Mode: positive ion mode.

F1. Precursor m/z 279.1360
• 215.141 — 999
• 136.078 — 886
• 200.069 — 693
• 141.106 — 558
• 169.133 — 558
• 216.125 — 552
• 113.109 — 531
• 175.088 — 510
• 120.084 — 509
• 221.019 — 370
Best ion formula, uncertain: C14H19N2O4+. This scan alone may not settle the call. It comes off at 0.7 min.

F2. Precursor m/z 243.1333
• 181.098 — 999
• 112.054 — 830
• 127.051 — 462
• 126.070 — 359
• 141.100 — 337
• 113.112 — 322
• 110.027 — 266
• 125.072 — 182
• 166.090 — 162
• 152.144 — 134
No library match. No confident formula. It comes off at 0.5 min.

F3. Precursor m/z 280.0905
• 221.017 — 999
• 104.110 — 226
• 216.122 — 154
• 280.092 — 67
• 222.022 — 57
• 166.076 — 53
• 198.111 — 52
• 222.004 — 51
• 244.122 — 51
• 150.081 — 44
[M+Na]+ of C8H20NO6P, probably Glycero-3-phosphocholine, C[N+](C)(C)CCOP(=O)([O-])OCC(O)CO. (p = 0.90). It comes off at 0.3 min.
Candidates for C8H20NO6P [M+Na]+, with the chance of each: Glycero-3-phosphocholine, C[N+](C)(C)CCOP(=O)([O-])OCC(O)CO 90%; not listed 10%
Assigned peaks: 198.111 = C8H17NNaO3+; 221.017 = C5H11NaO6P+; 280.092 = C8H20NNaO6P+ (precursor)

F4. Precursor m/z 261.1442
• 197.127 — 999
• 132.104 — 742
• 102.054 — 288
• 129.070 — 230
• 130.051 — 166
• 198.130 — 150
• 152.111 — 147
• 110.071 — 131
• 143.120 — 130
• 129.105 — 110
Best ion formula, uncertain: C11H21N2O5+. (p = 0.54). It comes off at 0.7 min.
Assigned peaks: 102.054 = C4H8NO2+; 129.070 = C10H9+; 130.051 = C5H8NO3+; 197.127 = C10H17N2O2+

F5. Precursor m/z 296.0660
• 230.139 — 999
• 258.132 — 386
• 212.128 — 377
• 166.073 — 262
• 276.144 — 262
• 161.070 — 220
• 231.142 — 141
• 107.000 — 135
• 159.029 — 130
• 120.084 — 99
Best ion formula, uncertain: C8H20KNO6P+. This scan alone may not settle the call. Much of the strong signal is not assigned to this ion. It comes off at 0.4 min.

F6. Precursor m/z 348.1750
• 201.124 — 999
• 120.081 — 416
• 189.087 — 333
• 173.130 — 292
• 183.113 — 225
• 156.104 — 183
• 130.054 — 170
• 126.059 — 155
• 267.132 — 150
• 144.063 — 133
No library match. No confident formula. Fragments with one fitting formula: 156.104 C8H14NO2+. It comes off at 0.6 min.

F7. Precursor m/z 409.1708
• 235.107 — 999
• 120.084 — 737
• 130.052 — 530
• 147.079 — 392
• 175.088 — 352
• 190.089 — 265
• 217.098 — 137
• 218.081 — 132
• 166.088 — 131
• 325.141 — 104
Best ion formula, uncertain: C18H25N4O7+. (p = 0.59). It comes off at 0.7 min.
Candidates for C18H24N4O7 [M+H]+, with the chance of each: Phe-Asp-Gln, NC(=O)CCC(NC(=O)C(CC(=O)O)NC(=O)C(N)Cc1ccccc1)C(=O)O 9%; Asp-Phe-Gln, NC(=O)CCC(NC(=O)C(Cc1ccccc1)NC(=O)C(N)CC(=O)O)C(=O)O 8%; COC(=O)C(CC(N)=O)NC(=O)C(Cc1ccccc1)NC(=O)C(N)CC(=O)O (in silico) 5%; not listed 78%
Assigned peaks: 166.088 = C9H12NO2+; 175.088 = C10H11N2O+; 217.098 = C12H13N2O2+; 218.081 = C12H12NO3+; 235.107 = C12H15N2O3+; 325.141 = C15H21N2O6+

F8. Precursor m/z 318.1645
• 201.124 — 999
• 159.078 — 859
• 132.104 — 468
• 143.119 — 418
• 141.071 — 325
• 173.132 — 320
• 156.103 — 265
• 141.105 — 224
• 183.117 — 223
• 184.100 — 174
Likely formula C13H23N3O6 ([M+H]+, ion C13H24N3O6+). This scan alone may not settle the call. (p = 0.82). It comes off at 0.6 min.
Assigned peaks: 132.104 = C6H14NO2+; 141.071 = C11H9+; 143.119 = C7H15N2O+; 156.103 = C8H14NO2+; 159.078 = C6H11N2O3+; 201.124 = C9H17N2O3+

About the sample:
Source given for the study: animalia
Mass spectrometer: maXis
Preparation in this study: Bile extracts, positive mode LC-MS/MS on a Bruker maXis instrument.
Material: bile
Method: positive mode LC-MS/MS, maXis
Data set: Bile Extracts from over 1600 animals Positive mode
